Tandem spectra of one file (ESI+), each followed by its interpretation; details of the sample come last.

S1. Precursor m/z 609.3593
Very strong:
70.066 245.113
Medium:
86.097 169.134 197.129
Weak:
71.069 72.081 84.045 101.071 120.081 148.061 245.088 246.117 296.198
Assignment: Best ion formula, uncertain: C29H49N6O8+. This scan alone may not settle the call. Observed at 6.4 min.

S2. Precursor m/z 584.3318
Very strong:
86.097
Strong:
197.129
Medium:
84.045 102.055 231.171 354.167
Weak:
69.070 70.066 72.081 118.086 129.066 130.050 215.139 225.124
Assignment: Ion C27H46N5O9+, likely [M+H]+ of C27H45N5O9; structure open. Observed at 6.5 min.
Chance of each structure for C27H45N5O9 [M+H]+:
  CCC(C)C(NC(=O)C1CCC(=O)N1)C(=O)NC(CCC(=O)O)C(=O)NC(C(=O)NC(C(=O)O)C(C)C)C(C)CC (in silico) 15%
  other 85%

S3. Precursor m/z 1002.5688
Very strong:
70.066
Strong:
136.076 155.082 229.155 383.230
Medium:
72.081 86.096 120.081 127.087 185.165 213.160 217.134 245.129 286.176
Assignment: Best ion formula, uncertain: C52H76N9O11+. Observed at 6.6 min.

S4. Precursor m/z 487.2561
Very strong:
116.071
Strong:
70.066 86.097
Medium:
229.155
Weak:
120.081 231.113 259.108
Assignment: Best ion formula, uncertain: C25H35N4O6+. Observed at 6.7 min.
Chance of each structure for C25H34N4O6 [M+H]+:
  CC(C)CC(NC(=O)C(Cc1ccccc1)NC(=O)C1CCC(=O)N1)C(=O)N1CCCC1C(=O)O (in silico) 14%
  other 86%

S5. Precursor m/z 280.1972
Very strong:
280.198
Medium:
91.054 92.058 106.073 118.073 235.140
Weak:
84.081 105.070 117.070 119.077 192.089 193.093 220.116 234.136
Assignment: Losses from the precursor: C2H7N to 235.140. No formula scored well. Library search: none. Observed at 6.9 min.

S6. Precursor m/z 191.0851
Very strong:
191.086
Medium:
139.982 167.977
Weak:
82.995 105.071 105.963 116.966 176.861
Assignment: The ion is C15H11+. Possibly formed in the source. Observed at 6.9 min.

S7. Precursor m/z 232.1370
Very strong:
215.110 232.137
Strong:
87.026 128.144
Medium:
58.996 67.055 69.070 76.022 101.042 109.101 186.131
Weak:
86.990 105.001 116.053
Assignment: Losses from the precursor: NH3 to 215.110, CH2O2 to 186.131. Likely 2-heptyl-1,3-thiazolidine-4-carboxylic acid, CCCCCCCC1NC(C(=O)O)CS1 (C11H21NO2S, [M+H]+). Observed at 7.0 min.
Chance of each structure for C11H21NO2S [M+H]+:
  2-heptyl-1,3-thiazolidine-4-carboxylic acid, CCCCCCCC1NC(C(=O)O)CS1 71%
  2-heptan-3-yl-1,3-thiazolidine-4-carboxylic acid, CCCCC(CC)C1NC(C(=O)O)CS1 3%
  other 26%

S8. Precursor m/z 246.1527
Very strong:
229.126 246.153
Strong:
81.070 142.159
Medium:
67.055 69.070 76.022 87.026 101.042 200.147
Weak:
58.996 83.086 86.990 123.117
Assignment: Losses from the precursor: NH3 to 229.126, CH2O2 to 200.147. Likely 2-octyl-1,3-thiazolidine-4-carboxylic acid, CCCCCCCCC1NC(C(=O)O)CS1 (C12H23NO2S, [M+H]+). Observed at 7.9 min.
Chance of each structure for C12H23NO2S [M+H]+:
  2-octyl-1,3-thiazolidine-4-carboxylic acid, CCCCCCCCC1NC(C(=O)O)CS1 70%
  other 30%

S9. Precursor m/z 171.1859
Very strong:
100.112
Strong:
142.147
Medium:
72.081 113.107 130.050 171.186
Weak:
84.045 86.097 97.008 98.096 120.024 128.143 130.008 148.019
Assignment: Ion C10H23N2+, likely [M+H]+ of C10H22N2; structure open. Observed at 8.8 min.
Chance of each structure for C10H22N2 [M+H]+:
  N,N,N',N'-tetraethylethene-1,2-diamine, CCN(C=CN(CC)CC)CC 17%
  other 83%

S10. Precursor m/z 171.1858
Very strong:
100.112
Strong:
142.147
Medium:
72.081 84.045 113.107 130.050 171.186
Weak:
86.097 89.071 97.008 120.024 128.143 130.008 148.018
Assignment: Ion C10H23N2+, likely [M+H]+ of C10H22N2; structure open. Observed at 9.8 min.
Chance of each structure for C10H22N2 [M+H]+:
  N,N,N',N'-tetraethylethene-1,2-diamine, CCN(C=CN(CC)CC)CC 17%
  other 83%

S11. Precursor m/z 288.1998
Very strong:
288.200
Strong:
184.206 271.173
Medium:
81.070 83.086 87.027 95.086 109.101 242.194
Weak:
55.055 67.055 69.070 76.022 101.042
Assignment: Losses from the precursor: NH3 to 271.173, CH2O2 to 242.194. Tentatively 2-undecyl-1,3-thiazolidine-4-carboxylic Acid, CCCCCCCCCCCC1NC(C(=O)O)CS1 or a related isomer (C15H29NO2S, [M+H]+). Observed at 10.2 min.
Chance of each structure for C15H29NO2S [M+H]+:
  2-undecyl-1,3-thiazolidine-4-carboxylic Acid, CCCCCCCCCCCC1NC(C(=O)O)CS1 58%
  2-undecan-2-yl-1,3-thiazolidine-4-carboxylic acid, CCCCCCCCCC(C)C1NC(C(=O)O)CS1 10%
  other 32%

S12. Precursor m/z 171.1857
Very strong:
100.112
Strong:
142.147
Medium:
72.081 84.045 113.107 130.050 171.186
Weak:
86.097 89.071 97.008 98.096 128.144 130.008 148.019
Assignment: Ion C10H23N2+, likely [M+H]+ of C10H22N2; structure open. Observed at 10.3 min.

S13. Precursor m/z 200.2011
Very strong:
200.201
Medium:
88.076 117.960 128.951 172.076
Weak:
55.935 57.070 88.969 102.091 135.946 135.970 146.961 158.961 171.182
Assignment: The ion is C12H26NO+. Observed at 10.8 min.

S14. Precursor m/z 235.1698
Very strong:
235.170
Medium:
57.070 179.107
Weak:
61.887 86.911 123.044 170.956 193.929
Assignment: Losses from the precursor: C4H8 to 179.107. Likely 3,5-Ditert-butyl-4-hydroxybenzaldehyde, CC(C)(C)c1cc(C=O)cc(C(C)(C)C)c1O (C15H22O2, [M+H]+). Observed at 11.0 min.
Chance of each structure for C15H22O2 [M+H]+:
  3,5-Ditert-butyl-4-hydroxybenzaldehyde, CC(C)(C)c1cc(C=O)cc(C(C)(C)C)c1O 88%
  3,5-Di-tert-butylsalicylaldehyde, CC(C)(C)c1cc(C=O)c(O)c(C(C)(C)C)c1 6%
  other 6%

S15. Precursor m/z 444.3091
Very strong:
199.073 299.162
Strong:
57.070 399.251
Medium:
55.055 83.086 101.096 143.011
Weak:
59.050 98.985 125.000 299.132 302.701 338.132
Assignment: Losses from the precursor: C2H7N to 399.251. Ion C20H47NO7P+, likely [M+NH4]+ of C20H43O7P; structure open. Likely class: Organic phosphoric acids and derivatives. Observed at 11.1 min.

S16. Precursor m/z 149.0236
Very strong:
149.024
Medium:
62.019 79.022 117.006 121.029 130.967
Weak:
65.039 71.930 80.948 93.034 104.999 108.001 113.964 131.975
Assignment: Losses from the precursor: CO to 121.029. The ion is C8H5O3+. Possibly formed in the source. Observed at 11.2 min.

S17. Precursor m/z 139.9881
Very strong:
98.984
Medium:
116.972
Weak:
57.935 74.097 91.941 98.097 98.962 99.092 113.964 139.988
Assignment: Reads as inorganic or metal-containing ion. Observed at 11.3 min.

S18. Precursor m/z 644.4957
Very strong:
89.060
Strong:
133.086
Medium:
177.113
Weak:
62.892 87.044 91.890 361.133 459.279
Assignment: Ion C32H70NO11+, likely [M+NH4]+ of C32H66O11; structure open. Observed at 11.4 min.
Chance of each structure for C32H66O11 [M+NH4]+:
  CCCCCCCCCCCCOCCOCCOCCOCCOCCOCCOCCOCCOCCOCCO 37%
  CC(C)CC(C)CC(CC(C)C)OCCOCCOCCOCCOCCOCCOCCOCCOCCOCCO 6%
  CCCCCCCCCCC(C)OCCOCCOCCOCCOCCOCCOCCOCCOCCOCCO (in silico) 4%
  other 53%

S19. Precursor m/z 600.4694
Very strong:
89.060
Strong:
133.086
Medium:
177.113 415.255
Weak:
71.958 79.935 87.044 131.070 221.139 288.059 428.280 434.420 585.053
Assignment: [M+NH4]+ of C30H62O10; probably Polidocanol, CCCCCCCCCCCCOCCOCCOCCOCCOCCOCCOCCOCCOCCO or a near isomer. Observed at 11.4 min.
Chance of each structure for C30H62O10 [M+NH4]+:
  Polidocanol, CCCCCCCCCCCCOCCOCCOCCOCCOCCOCCOCCOCCOCCO 86%
  other 14%

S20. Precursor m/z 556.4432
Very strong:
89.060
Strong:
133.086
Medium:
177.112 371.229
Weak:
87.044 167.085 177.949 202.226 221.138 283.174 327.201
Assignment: [M+NH4]+ of C28H58O9; probably Octaethylene glycol monododecyl ether, CCCCCCCCCCCCOCCOCCOCCOCCOCCOCCOCCOCCO or a near isomer. Observed at 11.4 min.
Chance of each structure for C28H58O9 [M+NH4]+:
  Octaethylene glycol monododecyl ether, CCCCCCCCCCCCOCCOCCOCCOCCOCCOCCOCCOCCO 74%
  other 26%

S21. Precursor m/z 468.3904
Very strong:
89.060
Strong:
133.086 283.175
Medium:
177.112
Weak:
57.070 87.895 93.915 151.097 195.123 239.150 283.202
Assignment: Ion C24H54NO7+, likely [M+NH4]+ of C24H50O7; structure open. Likely class: Organooxygen compounds. Observed at 11.4 min.
Chance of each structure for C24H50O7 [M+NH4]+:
  Hexaethylene glycol monododecyl ether, CCCCCCCCCCCCOCCOCCOCCOCCOCCOCCO 38%
  CCCCCCCCCCC(C)OCCOCCOCCOCCOCCOCCO (in silico) 5%
  other 57%

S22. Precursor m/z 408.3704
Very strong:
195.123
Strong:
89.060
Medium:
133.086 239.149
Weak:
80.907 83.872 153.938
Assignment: Ion C22H50NO5+, likely [M+NH4]+ of C22H46O5; structure open. Likely class: Organooxygen compounds. Observed at 11.4 min.
Chance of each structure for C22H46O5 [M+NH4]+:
  2-[2-[2-(2-tetradecoxyethoxy)ethoxy]ethoxy]ethanol, CCCCCCCCCCCCCCOCCOCCOCCOCCO 30%
  CCCCCCCCCCCCC(C)OCCOCCOCCOCCO (in silico) 3%
  other 67%

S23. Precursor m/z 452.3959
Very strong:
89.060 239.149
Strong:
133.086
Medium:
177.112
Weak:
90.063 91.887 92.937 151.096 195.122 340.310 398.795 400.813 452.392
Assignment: [M+NH4]+ of C24H50O6; probably CCCCCCCCCCCCCCOCCOCCOCCOCCOCCO or a near isomer. Observed at 11.4 min.
Chance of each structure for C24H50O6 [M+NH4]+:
  CCCCCCCCCCCCCCOCCOCCOCCOCCOCCO 74%
  other 26%

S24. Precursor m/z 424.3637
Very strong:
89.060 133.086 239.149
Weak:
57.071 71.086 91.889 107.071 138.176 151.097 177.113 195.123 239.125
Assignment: [M+NH4]+ of C22H46O6; probably Laureth-5, CCCCCCCCCCCCOCCOCCOCCOCCOCCO or a near isomer. Observed at 11.4 min.
Chance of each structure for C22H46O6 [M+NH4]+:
  Laureth-5, CCCCCCCCCCCCOCCOCCOCCOCCOCCO 49%
  CCCCCCCCCCC(C)OCCOCCOCCOCCOCCO 17%
  CCCCCCCCCC(CC)OCCOCCOCCOCCOCCO 9%
  CCCCCCCC(CCCC)OCCOCCOCCOCCOCCO 4%
  other 21%

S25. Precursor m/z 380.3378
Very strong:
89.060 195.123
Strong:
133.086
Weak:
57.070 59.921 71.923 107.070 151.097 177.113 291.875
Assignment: Tentatively 3,6,9,12-Tetraoxatetracosan-1-ol, CCCCCCCCCCCCOCCOCCOCCOCCO or a related isomer (C20H42O5, [M+NH4]+). Observed at 11.4 min.
Chance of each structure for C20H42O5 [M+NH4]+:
  3,6,9,12-Tetraoxatetracosan-1-ol, CCCCCCCCCCCCOCCOCCOCCOCCO 69%
  2-[2-[2-(2-dodecan-2-yloxyethoxy)ethoxy]ethoxy]ethanol, CCCCCCCCCCC(C)OCCOCCOCCOCCO 9%
  2-[2-[2-(2-dodecan-3-yloxyethoxy)ethoxy]ethoxy]ethanol, CCCCCCCCCC(CC)OCCOCCOCCOCCO 6%
  other 16%

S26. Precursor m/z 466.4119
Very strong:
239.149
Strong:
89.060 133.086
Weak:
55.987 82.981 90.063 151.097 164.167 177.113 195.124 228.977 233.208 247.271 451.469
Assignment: Ion C25H56NO6+, likely [M+NH4]+ of C25H52O6; structure open. Observed at 11.6 min.
Chance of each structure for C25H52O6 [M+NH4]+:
  CCCCCCCCCCCCCCCOCCOCCOCCOCCOCCO 29%
  CCCCCCCCCCCCCC(C)OCCOCCOCCOCCOCCO (in silico) 6%
  other 65%

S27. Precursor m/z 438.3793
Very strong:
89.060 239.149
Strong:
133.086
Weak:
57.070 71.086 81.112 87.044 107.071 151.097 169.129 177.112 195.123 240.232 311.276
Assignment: Ion C23H52NO6+, likely [M+NH4]+ of C23H48O6; structure open. Likely class: Organooxygen compounds. Observed at 11.6 min.
Chance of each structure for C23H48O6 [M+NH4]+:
  2-[2-[2-[2-(2-tridecoxyethoxy)ethoxy]ethoxy]ethoxy]ethanol, CCCCCCCCCCCCCOCCOCCOCCOCCOCCO 20%
  CCCCCCCCCCCC(C)OCCOCCOCCOCCOCCO (in silico) 11%
  other 69%

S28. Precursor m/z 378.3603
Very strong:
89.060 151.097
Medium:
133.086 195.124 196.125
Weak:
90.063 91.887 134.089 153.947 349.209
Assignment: Best ion formula, uncertain: C21H48NO4+. Observed at 11.7 min.
Chance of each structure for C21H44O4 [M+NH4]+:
  2-[2-(2-pentadecoxyethoxy)ethoxy]ethanol, CCCCCCCCCCCCCCCOCCOCCOCCO 47%
  other 53%

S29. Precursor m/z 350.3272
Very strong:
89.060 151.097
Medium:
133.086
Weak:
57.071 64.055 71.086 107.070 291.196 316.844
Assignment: Tentatively 2-[2-(2-tridecoxyethoxy)ethoxy]ethanol, CCCCCCCCCCCCCOCCOCCOCCO or a related isomer (C19H40O4, [M+NH4]+). Likely class: Organooxygen compounds. Observed at 11.7 min.
Chance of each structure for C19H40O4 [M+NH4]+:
  2-[2-(2-tridecoxyethoxy)ethoxy]ethanol, CCCCCCCCCCCCCOCCOCCOCCO 50%
  2-[2-(2-tridecan-2-yloxyethoxy)ethoxy]ethanol, CCCCCCCCCCCC(C)OCCOCCOCCO 9%
  other 41%

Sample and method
Source: Bacteroides thetaiotaomicron
Acquired on: Q Exactive
Preparation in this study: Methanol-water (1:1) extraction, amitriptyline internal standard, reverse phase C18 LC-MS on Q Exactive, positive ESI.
Sample: strain: VPI-5482; medium: diluted BHI; material: culture supernatant; setting: anaerobic; dose: 50 uL; method: C18 reverse phase, positive ESI, Q Exactive; extract: methanol-water (1:1); time: 24 h; treatment: IQ
Dataset: Bacteroides thetaiotaomicron
